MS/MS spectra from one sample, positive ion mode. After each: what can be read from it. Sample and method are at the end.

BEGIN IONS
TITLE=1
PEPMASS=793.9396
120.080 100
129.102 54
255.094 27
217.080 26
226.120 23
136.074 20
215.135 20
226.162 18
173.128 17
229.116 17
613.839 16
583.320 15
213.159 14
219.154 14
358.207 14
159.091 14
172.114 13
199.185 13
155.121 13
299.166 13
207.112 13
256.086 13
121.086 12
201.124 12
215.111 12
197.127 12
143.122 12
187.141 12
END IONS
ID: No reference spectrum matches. Formula: undetermined. Low-mass fragments fit 159.091 C10H11N2+. Observed at 485 s.

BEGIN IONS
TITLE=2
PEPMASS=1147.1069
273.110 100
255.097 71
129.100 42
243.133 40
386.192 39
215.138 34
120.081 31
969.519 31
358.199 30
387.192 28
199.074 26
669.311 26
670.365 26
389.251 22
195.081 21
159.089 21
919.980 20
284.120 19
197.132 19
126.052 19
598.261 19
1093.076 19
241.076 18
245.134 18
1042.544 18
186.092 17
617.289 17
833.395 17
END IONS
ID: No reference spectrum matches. Formula: undetermined. Precursor loses 3 H2O to 1093.076. Observed at 492 s.

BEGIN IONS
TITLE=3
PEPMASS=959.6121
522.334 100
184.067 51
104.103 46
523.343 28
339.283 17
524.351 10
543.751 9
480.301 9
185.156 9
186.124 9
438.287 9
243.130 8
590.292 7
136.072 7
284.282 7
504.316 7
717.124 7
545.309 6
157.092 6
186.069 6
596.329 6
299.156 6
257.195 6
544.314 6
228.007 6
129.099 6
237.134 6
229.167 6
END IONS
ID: Ion formula probably C46H93N2O14P2+. A better scan would help confirm this. Some main peaks are unassigned, so the spectrum may be mixed. Observed at 546 s.

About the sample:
Species: Homo sapiens
Acquired on: maXis
Material: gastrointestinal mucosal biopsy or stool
Method: aqueous extract, maXis
Study: Human dataset
Tags: Human, Gastrointestinal tract
Accession: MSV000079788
